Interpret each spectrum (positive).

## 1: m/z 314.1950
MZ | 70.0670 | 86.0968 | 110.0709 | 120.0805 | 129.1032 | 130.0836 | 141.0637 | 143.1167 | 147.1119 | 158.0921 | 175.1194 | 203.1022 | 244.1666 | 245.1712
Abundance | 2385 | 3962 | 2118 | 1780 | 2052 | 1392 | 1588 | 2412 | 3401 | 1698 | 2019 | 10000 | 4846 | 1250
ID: Small ions: 110.0709 C5H8N3+, 86.0968 C5H12N+. Retention time: 0.7 min.

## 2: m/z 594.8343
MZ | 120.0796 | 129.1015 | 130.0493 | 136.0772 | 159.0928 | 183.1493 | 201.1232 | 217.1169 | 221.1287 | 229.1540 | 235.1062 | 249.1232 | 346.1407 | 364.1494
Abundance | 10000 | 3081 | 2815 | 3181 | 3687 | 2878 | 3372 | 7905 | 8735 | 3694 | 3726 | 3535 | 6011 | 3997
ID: Small ions: 130.0493 C5H8NO3+. Retention time: 3.4 min.

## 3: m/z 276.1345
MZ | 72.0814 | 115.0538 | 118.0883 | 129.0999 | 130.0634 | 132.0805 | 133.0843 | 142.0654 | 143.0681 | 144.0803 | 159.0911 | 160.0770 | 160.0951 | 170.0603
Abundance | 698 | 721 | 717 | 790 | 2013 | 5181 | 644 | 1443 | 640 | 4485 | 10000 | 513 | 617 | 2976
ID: [M+H]+ of C14H17N3O3; a weak lead is tryptophylalanine, CC(NC(=O)C(N)Cc1c[nH]c2ccccc12)C(=O)O or something close to it. Likely class: Carboxylic acids and derivatives. Confidence 0.67. Retention time: 1.2 min.
Peaks: 72.0814 C4H10N+; 115.0538 C9H7+; 132.0805 C9H10N+; 142.0654 C10H8N+; 144.0803 C10H10N+; 159.0911 C10H11N2+; 170.0603 C11H8NO+
Candidates for C14H17N3O3 [M+H]+, with the chance of each: tryptophylalanine, CC(NC(=O)C(N)Cc1c[nH]c2ccccc12)C(=O)O: 67%; none of these: 33%

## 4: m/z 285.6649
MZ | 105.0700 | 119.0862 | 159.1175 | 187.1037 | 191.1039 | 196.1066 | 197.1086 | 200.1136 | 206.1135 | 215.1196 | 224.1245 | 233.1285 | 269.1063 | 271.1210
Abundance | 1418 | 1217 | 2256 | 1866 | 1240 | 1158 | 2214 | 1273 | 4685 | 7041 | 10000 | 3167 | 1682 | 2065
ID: No confident match or formula. Retention time: 4.8 min.

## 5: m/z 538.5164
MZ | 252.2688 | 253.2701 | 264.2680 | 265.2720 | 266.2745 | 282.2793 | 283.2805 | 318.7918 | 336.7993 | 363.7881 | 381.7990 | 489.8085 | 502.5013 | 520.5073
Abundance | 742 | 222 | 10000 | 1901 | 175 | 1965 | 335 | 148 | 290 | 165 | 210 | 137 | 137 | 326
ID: Probably Cer 34:1;O2, C34H67NO3, as [M+H]+. Confidence 0.79. Retention time: 10.8 min.
Peaks: 252.2688 C17H34N+; 264.2680 C18H34N+; 282.2793 C18H36NO+

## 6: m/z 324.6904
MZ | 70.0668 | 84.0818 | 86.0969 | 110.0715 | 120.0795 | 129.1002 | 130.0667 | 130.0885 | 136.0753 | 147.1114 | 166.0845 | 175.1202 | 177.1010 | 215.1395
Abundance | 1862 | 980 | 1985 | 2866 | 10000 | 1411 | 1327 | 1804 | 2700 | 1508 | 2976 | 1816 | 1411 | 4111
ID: Small ions: 110.0715 C5H8N3+, 86.0969 C5H12N+. Retention time: 2.8 min.

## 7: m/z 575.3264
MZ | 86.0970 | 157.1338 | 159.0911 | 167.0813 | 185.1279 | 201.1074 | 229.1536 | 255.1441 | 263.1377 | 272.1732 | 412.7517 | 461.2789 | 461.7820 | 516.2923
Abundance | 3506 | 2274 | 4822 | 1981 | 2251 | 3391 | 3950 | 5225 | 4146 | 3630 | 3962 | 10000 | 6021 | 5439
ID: Small ions: 167.0813 C8H11N2O2+, 159.0911 C10H11N2+, 157.1338 C8H17N2O+, 86.0970 C5H12N+. Retention time: 3.8 min.

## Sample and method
Source: Mus musculus
Mass spectrometer: impact
Preparation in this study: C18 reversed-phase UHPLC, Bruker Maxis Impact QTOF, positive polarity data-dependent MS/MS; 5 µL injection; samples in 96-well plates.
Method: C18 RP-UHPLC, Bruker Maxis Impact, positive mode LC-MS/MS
Tags: GNPS, Metabolomics, mus musculus
Accession: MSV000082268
